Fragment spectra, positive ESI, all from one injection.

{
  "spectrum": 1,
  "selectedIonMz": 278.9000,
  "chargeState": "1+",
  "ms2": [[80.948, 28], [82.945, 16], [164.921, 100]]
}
Likely inorganic or metal-containing ion. RT = 0.3 min

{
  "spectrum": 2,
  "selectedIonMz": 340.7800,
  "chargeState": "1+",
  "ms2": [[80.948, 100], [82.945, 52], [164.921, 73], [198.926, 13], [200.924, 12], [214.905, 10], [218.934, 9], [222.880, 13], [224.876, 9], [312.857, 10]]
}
Likely inorganic or metal-containing ion. RT = 0.3 min

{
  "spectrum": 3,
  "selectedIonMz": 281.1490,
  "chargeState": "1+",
  "ms2": [[55.055, 7, "C4H7+"], [72.081, 98, "C4H10N+"], [86.097, 12, "C5H12N+"], [120.081, 13, "C8H10N+"], [123.080, 6, "C8H11O+"], [129.103, 8, "C6H13N2O+"], [136.076, 100, "C8H10NO+"], [182.081, 11, "C9H12NO3+ (C5H9NO lost)"], [257.019, 6], [281.150, 9, "precursor"]]
}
Tentatively Val-Tyr, CC(C)C(N)C(=O)NC(Cc1ccc(O)cc1)C(=O)O or a related isomer (C14H20N2O4, [M+H]+). RT = 0.6 min.
Chance of each structure for C14H20N2O4 [M+H]+: Val-Tyr, CC(C)C(N)C(=O)NC(Cc1ccc(O)cc1)C(=O)O, p=22% | Tyrosyl-Valine, CC(C)C(NC(=O)C(N)Cc1ccc(O)cc1)C(=O)O, p=5% | something else, p=73%

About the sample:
Source given for the study: environmental samples
Mass spectrometer: Q Exactive
Preparation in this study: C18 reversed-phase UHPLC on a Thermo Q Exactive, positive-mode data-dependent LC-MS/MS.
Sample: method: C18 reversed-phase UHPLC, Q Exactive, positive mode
Title: EMP 500 Metabolomics
Repository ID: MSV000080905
